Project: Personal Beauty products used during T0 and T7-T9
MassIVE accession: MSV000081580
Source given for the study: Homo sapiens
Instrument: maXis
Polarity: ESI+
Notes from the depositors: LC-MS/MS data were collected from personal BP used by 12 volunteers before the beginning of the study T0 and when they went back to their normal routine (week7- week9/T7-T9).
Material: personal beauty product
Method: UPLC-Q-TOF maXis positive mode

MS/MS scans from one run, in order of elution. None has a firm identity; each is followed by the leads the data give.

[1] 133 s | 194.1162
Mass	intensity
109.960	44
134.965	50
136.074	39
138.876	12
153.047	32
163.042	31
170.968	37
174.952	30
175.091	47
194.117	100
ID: Best ion formula, uncertain: C9H17NNaO2+. Another ion of the same compound would help confirm this. Some main peaks are unassigned, so the spectrum may be mixed.

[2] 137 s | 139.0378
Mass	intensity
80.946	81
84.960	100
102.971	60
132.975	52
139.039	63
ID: Best ion formula, uncertain: C7H7O3+. This scan alone may not settle the call. Some main peaks are unassigned, so the spectrum may be mixed.

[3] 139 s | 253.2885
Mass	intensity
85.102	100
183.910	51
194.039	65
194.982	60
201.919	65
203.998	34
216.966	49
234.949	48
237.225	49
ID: Best ion formula, uncertain: C18H37+. Some main peaks are unassigned, so the spectrum may be mixed.

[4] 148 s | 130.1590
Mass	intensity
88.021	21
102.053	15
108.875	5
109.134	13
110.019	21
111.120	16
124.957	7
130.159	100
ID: Best ion formula, uncertain: C8H20N+.

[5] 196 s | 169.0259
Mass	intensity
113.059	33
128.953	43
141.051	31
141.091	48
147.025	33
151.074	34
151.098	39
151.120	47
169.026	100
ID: The ion is C9H6NaO2+. Another ion of the same compound would help confirm this. Some main peaks are unassigned, so the spectrum may be mixed.

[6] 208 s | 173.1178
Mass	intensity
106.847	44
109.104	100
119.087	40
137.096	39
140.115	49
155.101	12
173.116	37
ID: Precursor loses 2 H2O to 137.096. Likely formula C9H16O3 ([M+H]+, ion C9H17O3+). Some main peaks are unassigned, so the spectrum may be mixed.

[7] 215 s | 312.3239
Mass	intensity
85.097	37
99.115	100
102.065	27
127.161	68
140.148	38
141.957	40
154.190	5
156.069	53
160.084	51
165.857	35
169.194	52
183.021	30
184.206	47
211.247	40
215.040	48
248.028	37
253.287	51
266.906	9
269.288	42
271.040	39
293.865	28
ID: Small ions: 169.194 C12H25+, 102.065 C3H8N3O+.

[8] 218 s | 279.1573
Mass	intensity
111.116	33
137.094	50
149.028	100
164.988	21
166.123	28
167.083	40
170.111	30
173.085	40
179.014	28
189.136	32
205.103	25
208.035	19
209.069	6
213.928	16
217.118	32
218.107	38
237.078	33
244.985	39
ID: Small ions: 111.116 C8H15+.

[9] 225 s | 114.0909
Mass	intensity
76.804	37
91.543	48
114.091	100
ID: The ion is C6H12NO+. This scan alone may not settle the call.

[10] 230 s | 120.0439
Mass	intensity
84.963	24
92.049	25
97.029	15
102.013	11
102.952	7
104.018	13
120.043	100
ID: Precursor loses CO to 92.049. Best ion formula, uncertain: C7H6NO+.

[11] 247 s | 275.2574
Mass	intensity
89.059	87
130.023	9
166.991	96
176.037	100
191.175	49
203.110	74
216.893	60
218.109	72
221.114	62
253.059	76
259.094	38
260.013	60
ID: Best ion formula, uncertain: C16H35O3+. Another ion of the same compound would help confirm this. Some main peaks are unassigned, so the spectrum may be mixed.

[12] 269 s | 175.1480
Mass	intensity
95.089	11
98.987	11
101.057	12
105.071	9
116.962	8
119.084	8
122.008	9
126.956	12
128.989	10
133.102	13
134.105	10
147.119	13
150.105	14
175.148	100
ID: Precursor loses C4H8 to 119.084. The ion is C13H19+. This scan alone may not settle the call.

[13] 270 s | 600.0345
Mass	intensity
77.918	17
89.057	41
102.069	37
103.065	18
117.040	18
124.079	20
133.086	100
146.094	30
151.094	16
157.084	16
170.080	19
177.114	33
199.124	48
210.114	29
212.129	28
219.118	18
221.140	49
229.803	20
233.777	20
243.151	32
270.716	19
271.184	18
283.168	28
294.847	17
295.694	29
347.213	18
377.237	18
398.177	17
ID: Not annotated.

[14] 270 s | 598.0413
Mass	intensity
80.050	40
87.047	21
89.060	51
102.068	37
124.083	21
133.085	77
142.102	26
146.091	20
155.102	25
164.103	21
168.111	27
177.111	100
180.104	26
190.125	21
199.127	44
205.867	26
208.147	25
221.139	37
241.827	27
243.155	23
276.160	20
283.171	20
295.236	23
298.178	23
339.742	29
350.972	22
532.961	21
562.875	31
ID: Small ions: 146.091 C5H12N3O2+, 89.060 C4H9O2+, 80.050 C5H6N+. Commonly read as 89.060 (polyethylene glycol unit), though other structures fit.

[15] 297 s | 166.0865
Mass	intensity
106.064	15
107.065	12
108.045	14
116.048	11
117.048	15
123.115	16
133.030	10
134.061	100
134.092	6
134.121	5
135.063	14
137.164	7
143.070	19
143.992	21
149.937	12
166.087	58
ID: Precursor loses CH4O to 134.061. The ion is C9H12NO2+.
